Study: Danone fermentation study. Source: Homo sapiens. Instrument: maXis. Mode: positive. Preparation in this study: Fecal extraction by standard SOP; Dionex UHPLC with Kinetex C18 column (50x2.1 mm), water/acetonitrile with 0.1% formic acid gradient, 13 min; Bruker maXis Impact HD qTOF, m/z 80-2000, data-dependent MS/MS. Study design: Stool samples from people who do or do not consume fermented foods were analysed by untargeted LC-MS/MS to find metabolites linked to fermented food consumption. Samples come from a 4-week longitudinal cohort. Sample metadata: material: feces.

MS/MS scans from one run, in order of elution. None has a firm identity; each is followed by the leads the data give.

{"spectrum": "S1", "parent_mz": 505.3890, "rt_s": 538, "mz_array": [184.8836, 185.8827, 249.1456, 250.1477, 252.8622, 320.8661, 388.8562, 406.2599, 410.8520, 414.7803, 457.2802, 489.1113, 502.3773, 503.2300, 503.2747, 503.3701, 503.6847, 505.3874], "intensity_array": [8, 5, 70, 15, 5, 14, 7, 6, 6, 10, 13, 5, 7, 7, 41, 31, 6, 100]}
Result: Tentative composition C31H53O5+.

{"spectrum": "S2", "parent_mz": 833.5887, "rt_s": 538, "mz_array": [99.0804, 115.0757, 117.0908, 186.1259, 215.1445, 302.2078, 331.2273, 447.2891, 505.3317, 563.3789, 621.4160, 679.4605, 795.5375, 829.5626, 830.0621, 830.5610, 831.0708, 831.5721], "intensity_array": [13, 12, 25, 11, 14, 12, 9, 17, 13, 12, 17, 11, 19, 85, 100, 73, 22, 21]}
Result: Small ions: 115.0757 C6H11O2+, 99.0804 C6H11O+.

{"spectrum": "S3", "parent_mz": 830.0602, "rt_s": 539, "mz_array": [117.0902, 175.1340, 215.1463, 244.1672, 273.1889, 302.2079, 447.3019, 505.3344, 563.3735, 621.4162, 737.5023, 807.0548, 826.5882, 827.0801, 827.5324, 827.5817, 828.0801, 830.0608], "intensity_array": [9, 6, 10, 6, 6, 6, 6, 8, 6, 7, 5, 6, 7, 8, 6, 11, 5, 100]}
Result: Not annotated.

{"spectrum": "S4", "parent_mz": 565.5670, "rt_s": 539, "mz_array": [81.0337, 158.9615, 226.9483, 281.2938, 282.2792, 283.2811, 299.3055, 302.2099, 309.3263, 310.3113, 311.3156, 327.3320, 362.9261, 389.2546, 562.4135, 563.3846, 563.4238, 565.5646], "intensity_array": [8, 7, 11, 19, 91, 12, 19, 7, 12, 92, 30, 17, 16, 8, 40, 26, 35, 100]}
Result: Tentative composition C36H73N2O2+. (p = 0.82).
Candidates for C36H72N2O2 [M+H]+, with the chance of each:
21% N-[2-(hexadecanoylamino)ethyl]octadecanamide, CCCCCCCCCCCCCCCCCC(=O)NCCNC(=O)CCCCCCCCCCCCCCC
12% N-[4-(hexadecanoylamino)butyl]hexadecanamide, CCCCCCCCCCCCCCCC(=O)NCCCCNC(=O)CCCCCCCCCCCCCCC
67% none of these
Assigned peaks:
81.0337: C5H5O+
281.2938: C18H37N2+
282.2792: C18H36NO+
299.3055: C18H39N2O+
309.3263: C20H41N2+
310.3113: C20H40NO+
565.5646: precursor

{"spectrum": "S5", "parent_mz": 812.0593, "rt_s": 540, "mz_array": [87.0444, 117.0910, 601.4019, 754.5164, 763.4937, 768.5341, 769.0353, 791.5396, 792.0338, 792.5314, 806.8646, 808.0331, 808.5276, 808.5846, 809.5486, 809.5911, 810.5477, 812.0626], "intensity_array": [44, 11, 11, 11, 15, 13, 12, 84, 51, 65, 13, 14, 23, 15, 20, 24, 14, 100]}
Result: Small ions: 117.0910 C6H13O2+, 87.0444 C4H7O2+.

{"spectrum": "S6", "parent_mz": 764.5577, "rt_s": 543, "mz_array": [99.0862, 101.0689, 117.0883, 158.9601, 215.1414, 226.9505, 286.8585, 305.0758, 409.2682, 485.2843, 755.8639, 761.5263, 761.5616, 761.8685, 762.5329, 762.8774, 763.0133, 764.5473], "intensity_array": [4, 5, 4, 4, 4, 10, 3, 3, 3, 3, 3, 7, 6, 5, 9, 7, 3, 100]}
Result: Tentative composition C42H80NNaO7P+. Another ion of the same compound would help confirm this.

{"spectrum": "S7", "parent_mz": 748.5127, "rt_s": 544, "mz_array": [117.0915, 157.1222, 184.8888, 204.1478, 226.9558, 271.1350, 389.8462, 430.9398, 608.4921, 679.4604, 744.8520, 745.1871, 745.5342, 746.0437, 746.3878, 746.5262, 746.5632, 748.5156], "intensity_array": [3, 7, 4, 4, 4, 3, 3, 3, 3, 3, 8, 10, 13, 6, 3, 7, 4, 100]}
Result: Small ions: 157.1222 C9H17O2+, 117.0915 C6H13O2+.

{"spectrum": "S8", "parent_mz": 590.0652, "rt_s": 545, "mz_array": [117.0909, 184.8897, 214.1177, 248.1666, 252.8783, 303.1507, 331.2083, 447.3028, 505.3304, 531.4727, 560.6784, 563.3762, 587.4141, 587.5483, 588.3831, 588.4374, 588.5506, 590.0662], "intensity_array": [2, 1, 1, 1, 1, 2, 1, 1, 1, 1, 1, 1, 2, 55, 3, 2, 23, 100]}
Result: Reads as inorganic or metal-containing ion. A better scan would help confirm this. (p = 0.78)

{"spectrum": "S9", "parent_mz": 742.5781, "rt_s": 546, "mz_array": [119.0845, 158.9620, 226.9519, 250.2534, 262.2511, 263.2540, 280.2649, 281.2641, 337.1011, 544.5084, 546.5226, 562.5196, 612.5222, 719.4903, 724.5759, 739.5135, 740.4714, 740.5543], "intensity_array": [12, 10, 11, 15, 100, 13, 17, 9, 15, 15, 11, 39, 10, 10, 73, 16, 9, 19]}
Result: Probably HexCer 36:2;O3, C42H79NO9, as [M+H]+. A better scan would help confirm this. (p = 0.71).
Assigned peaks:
119.0845: C9H11+
250.2534: C17H32N+
262.2511: C18H32N+
544.5084: C36H66NO2+
546.5226: C36H68NO2+
562.5196: C36H68NO3+
612.5222: C36H70NO6+

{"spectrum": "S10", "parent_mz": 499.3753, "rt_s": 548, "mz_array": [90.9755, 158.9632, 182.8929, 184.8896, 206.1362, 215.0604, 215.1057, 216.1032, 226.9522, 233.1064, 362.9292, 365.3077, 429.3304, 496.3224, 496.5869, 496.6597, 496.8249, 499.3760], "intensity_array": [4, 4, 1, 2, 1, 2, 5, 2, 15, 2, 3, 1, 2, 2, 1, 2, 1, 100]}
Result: Tentative composition C30H52NaO4+. A better scan would help confirm this.

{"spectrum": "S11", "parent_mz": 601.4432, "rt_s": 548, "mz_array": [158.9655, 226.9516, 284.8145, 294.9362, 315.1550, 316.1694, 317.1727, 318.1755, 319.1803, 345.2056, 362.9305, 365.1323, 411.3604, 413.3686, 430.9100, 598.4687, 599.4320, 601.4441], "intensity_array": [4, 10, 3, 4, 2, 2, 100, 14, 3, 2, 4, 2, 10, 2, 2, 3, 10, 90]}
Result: Tentative composition C37H61O6+. A better scan would help confirm this. (p = 0.76).
Assigned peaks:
317.1727: C19H25O4+
411.3604: C29H47O+
601.4441: precursor

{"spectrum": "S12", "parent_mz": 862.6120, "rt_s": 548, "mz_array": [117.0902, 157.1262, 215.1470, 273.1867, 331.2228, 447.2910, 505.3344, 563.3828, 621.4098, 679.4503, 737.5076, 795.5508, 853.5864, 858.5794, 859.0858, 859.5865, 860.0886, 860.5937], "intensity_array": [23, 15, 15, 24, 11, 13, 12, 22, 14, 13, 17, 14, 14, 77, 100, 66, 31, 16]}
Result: Unassigned.

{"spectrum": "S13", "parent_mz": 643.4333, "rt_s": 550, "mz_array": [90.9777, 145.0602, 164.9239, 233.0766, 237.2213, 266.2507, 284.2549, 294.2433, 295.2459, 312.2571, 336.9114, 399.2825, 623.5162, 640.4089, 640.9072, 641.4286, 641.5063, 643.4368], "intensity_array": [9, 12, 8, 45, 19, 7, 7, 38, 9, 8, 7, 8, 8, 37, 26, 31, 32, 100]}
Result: Small ions: 145.0602 C5H9N2O3+.

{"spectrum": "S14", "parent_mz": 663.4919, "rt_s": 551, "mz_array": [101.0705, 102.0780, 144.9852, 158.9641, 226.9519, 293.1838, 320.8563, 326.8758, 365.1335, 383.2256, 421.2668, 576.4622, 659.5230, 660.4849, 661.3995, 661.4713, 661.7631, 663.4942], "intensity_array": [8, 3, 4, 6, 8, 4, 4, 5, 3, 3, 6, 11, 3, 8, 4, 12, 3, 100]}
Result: Tentative composition C36H68N2NaO7+. A better scan would help confirm this.

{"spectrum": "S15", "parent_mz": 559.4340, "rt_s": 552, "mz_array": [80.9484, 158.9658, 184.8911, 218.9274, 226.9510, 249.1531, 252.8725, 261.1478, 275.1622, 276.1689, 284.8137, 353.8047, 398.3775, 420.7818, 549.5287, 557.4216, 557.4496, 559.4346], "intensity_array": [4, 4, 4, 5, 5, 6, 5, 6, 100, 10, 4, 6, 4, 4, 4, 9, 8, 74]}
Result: Tentative composition C35H59O5+. (p = 0.57).
Assigned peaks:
261.1478: C16H21O3+
275.1622: C17H23O3+
559.4346: precursor

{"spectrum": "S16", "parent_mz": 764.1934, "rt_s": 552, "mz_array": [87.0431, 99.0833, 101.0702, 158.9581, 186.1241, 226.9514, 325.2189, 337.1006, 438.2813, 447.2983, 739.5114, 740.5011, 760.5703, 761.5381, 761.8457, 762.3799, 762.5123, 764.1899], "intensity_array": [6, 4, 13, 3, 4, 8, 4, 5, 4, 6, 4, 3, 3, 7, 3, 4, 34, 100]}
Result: Small ions: 101.0702 C4H9N2O+, 87.0431 C4H7O2+.

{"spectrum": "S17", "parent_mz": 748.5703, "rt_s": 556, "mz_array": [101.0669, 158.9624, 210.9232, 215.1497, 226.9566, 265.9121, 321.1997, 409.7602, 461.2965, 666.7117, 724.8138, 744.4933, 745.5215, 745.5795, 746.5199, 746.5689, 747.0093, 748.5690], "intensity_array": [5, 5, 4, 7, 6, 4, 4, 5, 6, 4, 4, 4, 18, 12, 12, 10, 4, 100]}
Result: Tentative composition C42H79NNaO8+. Another ion of the same compound would help confirm this.

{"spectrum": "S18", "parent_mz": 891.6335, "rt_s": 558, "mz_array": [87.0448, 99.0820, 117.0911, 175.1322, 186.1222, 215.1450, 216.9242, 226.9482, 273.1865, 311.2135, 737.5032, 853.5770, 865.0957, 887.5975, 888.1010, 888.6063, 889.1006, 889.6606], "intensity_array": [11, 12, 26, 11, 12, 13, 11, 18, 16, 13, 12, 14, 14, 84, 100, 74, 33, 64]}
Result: Small ions: 117.0911 C6H13O2+, 87.0448 C4H7O2+.

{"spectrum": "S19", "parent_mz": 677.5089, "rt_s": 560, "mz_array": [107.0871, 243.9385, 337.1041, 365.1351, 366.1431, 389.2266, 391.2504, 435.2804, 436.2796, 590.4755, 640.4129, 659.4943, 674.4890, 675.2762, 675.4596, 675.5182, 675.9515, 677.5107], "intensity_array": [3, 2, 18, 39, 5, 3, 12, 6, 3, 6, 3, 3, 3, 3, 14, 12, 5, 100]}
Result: Tentative composition C37H70N2NaO7+. A better scan would help confirm this.

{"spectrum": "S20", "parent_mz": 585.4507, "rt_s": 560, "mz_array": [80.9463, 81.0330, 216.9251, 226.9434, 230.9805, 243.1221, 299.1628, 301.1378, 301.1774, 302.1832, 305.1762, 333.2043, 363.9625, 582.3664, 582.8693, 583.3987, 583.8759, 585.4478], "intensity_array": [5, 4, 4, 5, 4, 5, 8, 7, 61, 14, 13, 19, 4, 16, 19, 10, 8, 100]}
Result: Tentative composition C37H61O5+.

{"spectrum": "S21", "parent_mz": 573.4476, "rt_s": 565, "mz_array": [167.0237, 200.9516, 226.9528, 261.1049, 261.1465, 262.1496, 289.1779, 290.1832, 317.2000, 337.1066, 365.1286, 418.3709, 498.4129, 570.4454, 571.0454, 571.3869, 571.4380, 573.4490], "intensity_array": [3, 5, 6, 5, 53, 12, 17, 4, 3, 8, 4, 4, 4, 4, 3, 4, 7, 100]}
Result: Tentative composition C36H61O5+. A better scan would help confirm this.

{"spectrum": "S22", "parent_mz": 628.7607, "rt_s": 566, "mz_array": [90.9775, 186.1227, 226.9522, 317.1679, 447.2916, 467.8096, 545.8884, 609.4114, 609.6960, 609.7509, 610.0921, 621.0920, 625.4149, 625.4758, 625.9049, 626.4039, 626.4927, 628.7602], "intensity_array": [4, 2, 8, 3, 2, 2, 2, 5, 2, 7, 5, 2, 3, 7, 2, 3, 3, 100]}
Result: Reads as inorganic or metal-containing ion. A better scan would help confirm this. (p = 0.75)

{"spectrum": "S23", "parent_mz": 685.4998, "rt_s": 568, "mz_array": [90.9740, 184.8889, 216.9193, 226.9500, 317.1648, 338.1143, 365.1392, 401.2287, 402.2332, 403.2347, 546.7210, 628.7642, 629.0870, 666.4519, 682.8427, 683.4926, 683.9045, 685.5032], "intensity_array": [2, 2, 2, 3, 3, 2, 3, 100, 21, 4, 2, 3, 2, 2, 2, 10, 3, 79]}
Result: Formula candidates: C37H69N2O9+ (44% of fragment height).

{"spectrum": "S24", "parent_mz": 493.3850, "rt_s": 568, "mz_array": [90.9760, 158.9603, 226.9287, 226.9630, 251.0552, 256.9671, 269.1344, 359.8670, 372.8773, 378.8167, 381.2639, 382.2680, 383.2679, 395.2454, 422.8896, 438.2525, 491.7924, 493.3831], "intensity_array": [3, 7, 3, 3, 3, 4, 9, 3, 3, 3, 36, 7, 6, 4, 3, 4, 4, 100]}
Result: Tentative composition C28H54NaO5+. A better scan would help confirm this.

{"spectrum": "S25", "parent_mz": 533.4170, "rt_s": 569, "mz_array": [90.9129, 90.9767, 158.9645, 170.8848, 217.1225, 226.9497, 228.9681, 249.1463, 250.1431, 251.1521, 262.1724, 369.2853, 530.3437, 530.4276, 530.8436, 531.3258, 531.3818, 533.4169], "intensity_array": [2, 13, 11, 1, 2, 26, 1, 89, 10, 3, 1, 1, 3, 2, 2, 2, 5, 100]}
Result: Tentative composition C31H58NaO5+. (p = 0.60).
Assigned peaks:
249.1463: C13H22NaO3+
533.4169: precursor
